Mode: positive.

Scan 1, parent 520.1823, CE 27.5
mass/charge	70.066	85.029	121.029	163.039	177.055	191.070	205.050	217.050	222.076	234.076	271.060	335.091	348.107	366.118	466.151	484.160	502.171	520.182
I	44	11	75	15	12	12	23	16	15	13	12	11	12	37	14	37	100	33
label	C4H8N+	C4H5O2+	C7H5O2+	C9H7O3+	C10H9O3+	C11H11O3+	C11H9O4+	C12H9O4+	C11H12NO4+	C12H12NO4+	C15H11O5+	-	C17H18NO7+	C17H20NO8+	C25H24NO8+ (3 H2O lost)	C25H26NO9+ (2 H2O lost)	C25H28NO10+ (H2O lost)	precursor
Annotation: Ion formula probably C25H30NO11+. Confidence 0.59.

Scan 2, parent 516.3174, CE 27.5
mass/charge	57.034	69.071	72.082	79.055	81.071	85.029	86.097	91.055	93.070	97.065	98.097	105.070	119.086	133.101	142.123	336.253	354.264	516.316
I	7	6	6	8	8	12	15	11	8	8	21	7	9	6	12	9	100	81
label	C3H5O+	C5H9+	C4H10N+	C6H7+	C6H9+	C4H5O2+	C5H12N+	C7H7+	C7H9+	C6H9O+	C6H12N+	C8H9+	C9H11+	C10H13+	C8H16NO+	C20H34NO3+	C20H36NO4+	precursor
Annotation: Ion formula probably C26H46NO9+. Confidence 0.79.

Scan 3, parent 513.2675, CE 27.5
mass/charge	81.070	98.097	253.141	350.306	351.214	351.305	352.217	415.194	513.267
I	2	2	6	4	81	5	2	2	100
label	-	-	C12H22NaO4+	-	C18H32NaO5+	-	-	-	precursor
Annotation: Likely formula C24H42O10 ([M+Na]+, ion C24H42NaO10+). Confidence 0.77.

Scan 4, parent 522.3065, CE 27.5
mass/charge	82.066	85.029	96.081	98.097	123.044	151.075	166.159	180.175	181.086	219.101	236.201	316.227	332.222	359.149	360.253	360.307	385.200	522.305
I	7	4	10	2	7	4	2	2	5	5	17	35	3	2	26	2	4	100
label	C5H8N+	C4H5O2+	C6H10N+	C6H12N+	C7H7O2+	C9H11O2+	C11H20N+	C12H22N+	C10H13O3+	C13H15O3+	C15H26NO+	C20H30NO2+	C20H30NO3+	-	C22H34NO3+	-	-	precursor
Annotation: Ion formula probably C28H44NO8+. Confidence 0.80.

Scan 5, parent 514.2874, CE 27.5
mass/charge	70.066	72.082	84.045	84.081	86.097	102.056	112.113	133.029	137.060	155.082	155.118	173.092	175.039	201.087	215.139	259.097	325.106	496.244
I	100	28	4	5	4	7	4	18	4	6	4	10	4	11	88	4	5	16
label	C4H8N+	C4H10N+	-	C5H10N+	-	C4H8NO2+	C7H14N+	C8H5O2+	C8H9O2+	C7H11N2O2+	C8H15N2O+	C7H13N2O3+	-	C8H13N2O4+	C10H19N2O3+	C15H15O4+	-	-
Annotation: Ion formula probably C23H40N5O8+. Confidence 0.57.

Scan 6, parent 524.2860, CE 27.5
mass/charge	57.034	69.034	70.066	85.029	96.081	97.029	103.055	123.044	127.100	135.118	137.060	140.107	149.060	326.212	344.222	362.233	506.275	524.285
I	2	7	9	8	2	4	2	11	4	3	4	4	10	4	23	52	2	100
label	C3H5O+	C4H5O+	C4H8N+	C4H5O2+	C6H10N+	C5H5O2+	C8H7+	C7H7O2+	-	C10H15+	C8H9O2+	C8H14NO+	C9H9O2+	C21H28NO2+	C21H30NO3+	C21H32NO4+	C27H40NO8+ (H2O lost)	precursor
Annotation: Ion formula probably C27H42NO9+. Confidence 0.65.

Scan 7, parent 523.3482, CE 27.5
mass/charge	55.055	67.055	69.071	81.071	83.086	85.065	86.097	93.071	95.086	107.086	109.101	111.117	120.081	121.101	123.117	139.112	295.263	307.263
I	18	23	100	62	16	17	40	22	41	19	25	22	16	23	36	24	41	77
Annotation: Fragments with one fitting formula: 139.112 C9H15O+, 123.117 C9H15+, 121.101 C9H13+, 120.081 C8H10N+, 111.117 C8H15+, 109.101 C8H13+, 107.086 C8H11+, 95.086 C7H11+, 93.071 C7H9+, 85.065 C5H9O+, 83.086 C6H11+. Formula: undetermined. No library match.

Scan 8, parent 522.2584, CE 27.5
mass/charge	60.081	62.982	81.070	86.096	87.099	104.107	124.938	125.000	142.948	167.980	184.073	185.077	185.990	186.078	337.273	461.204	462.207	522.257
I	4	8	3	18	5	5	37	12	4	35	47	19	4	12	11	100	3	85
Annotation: Fragments with one fitting formula: 104.107 C5H14NO+, 86.096 C5H12N+. Formula: undetermined. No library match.

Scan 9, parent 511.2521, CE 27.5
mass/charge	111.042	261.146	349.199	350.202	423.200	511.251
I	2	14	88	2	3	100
label	-	C14H22NaO3+	C18H30NaO5+	-	-	precursor
Annotation: Ion formula probably C24H40NaO10+. Confidence 0.51.

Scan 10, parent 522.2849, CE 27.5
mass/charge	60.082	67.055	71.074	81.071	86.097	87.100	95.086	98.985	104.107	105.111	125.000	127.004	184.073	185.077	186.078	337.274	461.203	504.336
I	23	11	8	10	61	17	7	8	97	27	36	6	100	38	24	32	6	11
label	C3H10N+	C5H7+	-	C6H9+	C5H12N+	-	C7H11+	H4O4P+	C5H14NO+	-	C2H6O4P+	-	C5H15NO4P+	-	-	C21H37O3+	-	-
Annotation: A weak lead: LPS 18:2, C24H44NO9P, [M+H]+. Confidence 0.52.

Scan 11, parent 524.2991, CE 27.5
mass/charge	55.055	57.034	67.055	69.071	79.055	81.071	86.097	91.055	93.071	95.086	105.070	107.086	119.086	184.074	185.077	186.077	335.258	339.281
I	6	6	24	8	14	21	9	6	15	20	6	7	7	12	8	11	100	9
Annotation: Fragments with one fitting formula: 119.086 C9H11+, 107.086 C8H11+, 105.070 C8H9+, 95.086 C7H11+, 91.055 C7H7+. Tentative formulas, best first: C24H47NO9P+ (62% of fragment height). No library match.

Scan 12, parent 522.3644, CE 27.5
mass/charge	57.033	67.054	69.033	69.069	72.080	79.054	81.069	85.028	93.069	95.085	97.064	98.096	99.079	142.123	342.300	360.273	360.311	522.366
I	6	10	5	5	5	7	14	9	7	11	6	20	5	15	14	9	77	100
label	C3H5O+	C5H7+	C4H5O+	C5H9+	C4H10N+	C6H7+	C6H9+	C4H5O2+	C7H9+	C7H11+	-	-	-	C8H16NO+	C20H40NO3+	-	C20H42NO4+	precursor
Annotation: Ion formula probably C26H52NO9+. Confidence 0.78.

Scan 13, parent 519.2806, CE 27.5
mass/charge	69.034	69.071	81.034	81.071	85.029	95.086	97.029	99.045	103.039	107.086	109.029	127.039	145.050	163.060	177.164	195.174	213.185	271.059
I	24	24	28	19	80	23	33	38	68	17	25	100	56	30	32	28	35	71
label	C4H5O+	C5H9+	C5H5O+	C6H9+	C4H5O2+	C7H11+	C5H5O2+	C5H7O2+	C4H7O3+	C8H11+	C6H5O2+	C6H7O3+	C6H9O4+	C6H11O5+	C13H21+	C13H23O+	C13H25O2+	-
Annotation: Likely formula C25H42O11 ([M+H]+, ion C25H43O11+). Confidence 0.82.

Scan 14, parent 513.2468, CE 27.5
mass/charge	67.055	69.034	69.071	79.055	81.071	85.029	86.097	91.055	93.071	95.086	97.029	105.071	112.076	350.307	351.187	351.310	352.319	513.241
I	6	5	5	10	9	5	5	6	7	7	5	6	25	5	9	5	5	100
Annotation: Fragments with one fitting formula: 112.076 C6H10NO+, 105.071 C8H9+, 97.029 C5H5O2+, 95.086 C7H11+, 91.055 C7H7+, 79.055 C6H7+. Formula: undetermined. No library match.

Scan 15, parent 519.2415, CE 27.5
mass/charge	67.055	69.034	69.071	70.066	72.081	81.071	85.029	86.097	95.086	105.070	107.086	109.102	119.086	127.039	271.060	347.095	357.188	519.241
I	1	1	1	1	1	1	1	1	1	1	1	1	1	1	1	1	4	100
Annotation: Neutral losses: C6H10O5 to 357.188. Fragments with one fitting formula: 127.039 C6H7O3+, 119.086 C9H11+, 109.102 C8H13+, 107.086 C8H11+, 105.070 C8H9+, 95.086 C7H11+. Formula: undetermined. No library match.

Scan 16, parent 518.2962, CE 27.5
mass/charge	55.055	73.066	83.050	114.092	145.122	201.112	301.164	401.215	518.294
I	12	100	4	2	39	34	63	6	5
label	C4H7+	C4H9O+	-	-	C8H17O2+	C10H17O4+	C15H25O6+	-	precursor
Annotation: Ion formula probably C25H44NO10+. Confidence 0.65.
Chance of each structure for C25H40O10 [M+NH4]+: CC(C)C1OC(=O)C(C(C)C)OC(=O)C(C(C)C)OC(=O)C(C(C)C)OC(=O)C(C(C)C)OC1=O (in silico) (16%); other (84%)

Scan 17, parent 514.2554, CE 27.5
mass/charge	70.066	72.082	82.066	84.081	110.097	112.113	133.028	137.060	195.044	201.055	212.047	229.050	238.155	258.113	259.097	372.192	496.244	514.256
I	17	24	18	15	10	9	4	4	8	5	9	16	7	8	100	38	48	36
label	C4H8N+	C4H10N+	C5H8N+	C5H10N+	C7H12N+	C7H14N+	C8H5O2+	C8H9O2+	C13H7O2+	C12H9O3+	-	C13H9O4+	C12H20N3O2+	C15H16NO3+	C15H15O4+	C20H26N3O4+	C27H34N3O6+ (H2O lost)	precursor
Annotation: Ion formula probably C27H36N3O7+. Confidence 0.68.

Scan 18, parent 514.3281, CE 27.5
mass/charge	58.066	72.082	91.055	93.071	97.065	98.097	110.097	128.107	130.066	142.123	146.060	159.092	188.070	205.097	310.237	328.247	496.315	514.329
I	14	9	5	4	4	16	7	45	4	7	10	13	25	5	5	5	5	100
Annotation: Tentative formulas, best first: C29H44N3O5+ (74% of fragment height). Top candidate: [M+H]+ of C29H43N3O5. Under C29H44N3O5+: main product ions: 310.237 C18H32NO3+, 205.097 C11H13N2O2+, 188.070 C11H10NO2+, 159.092 C10H11N2+, 146.060 C9H8NO+, 142.123 C8H16NO+, 130.066 C9H8N+, 128.107 C7H14NO+, 110.097 C7H12N+, 98.097 C6H12N+, 97.065 C6H9O+, 93.071 C7H9+, 91.055 C7H7+, 72.082 C4H10N+, 58.066 C3H8N+. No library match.

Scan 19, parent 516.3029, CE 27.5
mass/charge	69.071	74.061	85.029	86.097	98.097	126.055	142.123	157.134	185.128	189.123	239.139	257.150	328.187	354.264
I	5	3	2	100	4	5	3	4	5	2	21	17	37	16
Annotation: Fragments with one fitting formula: 86.097 C5H12N+. Formula: undetermined. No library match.

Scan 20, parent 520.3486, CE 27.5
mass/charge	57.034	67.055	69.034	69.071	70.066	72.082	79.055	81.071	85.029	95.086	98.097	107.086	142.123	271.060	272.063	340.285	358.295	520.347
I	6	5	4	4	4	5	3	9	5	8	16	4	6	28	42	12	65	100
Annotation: Neutral losses: C6H10O5 to 358.295, C6H12O6 to 340.285. Fragments with one fitting formula: 142.123 C8H16NO+, 107.086 C8H11+, 98.097 C6H12N+, 95.086 C7H11+. Formula: undetermined. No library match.

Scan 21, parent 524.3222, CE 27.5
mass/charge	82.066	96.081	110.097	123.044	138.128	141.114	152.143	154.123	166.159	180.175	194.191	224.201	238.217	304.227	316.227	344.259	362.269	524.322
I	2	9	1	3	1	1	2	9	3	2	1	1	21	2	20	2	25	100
label	C5H8N+	C6H10N+	C7H12N+	C7H7O2+	C9H16N+	-	C10H18N+	C9H16NO+	C11H20N+	C12H22N+	C13H24N+	C14H26NO+	C15H28NO+	C19H30NO2+	C20H30NO2+	C22H34NO2+	C22H36NO3+	precursor
Annotation: Ion formula probably C28H46NO8+. Confidence 0.66.

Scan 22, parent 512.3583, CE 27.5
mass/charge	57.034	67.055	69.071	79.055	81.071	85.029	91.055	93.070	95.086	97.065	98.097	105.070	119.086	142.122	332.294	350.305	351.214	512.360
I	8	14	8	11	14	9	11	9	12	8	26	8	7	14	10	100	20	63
label	C3H5O+	C5H7+	C5H9+	C6H7+	C6H9+	C4H5O2+	C7H7+	C7H9+	C7H11+	C6H9O+	C6H12N+	C8H9+	C9H11+	C8H16NO+	-	C22H40NO2+	-	precursor
Annotation: Likely formula C28H49NO7 ([M+H]+, ion C28H50NO7+). Confidence 0.76.

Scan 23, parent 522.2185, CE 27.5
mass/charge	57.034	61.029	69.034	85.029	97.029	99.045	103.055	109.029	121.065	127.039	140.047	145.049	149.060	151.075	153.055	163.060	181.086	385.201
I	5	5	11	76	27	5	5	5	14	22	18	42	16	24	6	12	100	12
label	C3H5O+	C2H5O2+	C4H5O+	C4H5O2+	C5H5O2+	C5H7O2+	C8H7+	C6H5O2+	C8H9O+	C6H7O3+	C7H8O3+•	C6H9O4+	C9H9O2+	C9H11O2+	C8H9O3+	C6H11O5+	C10H13O3+	-
Annotation: [M+NH4]+ of C22H32O13; a weak lead is C=CCc1cc(OC)c(OC2OC(CO)C(O)C(O)C2O)c(OC2OC(CO)C(O)C(O)C2O)c1 or something close to it. Class: Organooxygen compounds. Confidence 0.51.

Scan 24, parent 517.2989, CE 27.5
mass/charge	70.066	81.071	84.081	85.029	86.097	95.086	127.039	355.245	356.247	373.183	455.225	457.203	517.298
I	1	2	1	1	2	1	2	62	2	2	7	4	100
label	-	-	-	-	-	-	-	C18H36NaO5+	-	C16H30NaO8+	-	-	precursor
Annotation: Ion formula probably C24H46NaO10+. Confidence 0.58.

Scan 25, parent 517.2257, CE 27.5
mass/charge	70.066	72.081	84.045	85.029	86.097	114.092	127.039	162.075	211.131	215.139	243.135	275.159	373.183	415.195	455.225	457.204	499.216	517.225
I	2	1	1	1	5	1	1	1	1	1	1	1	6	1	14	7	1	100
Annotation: Neutral losses: C2H4O2 to 457.204. Fragments with one fitting formula: 127.039 C6H7O3+, 114.092 C6H12NO+, 86.097 C5H12N+, 85.029 C4H5O2+. Formula: undetermined. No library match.

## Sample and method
Study organism: Pinellia ternata
Mass spectrometer: Q Exactive
Data set: Reference metabolome of Pinellia ternata, several tissues, redundant spectra removed
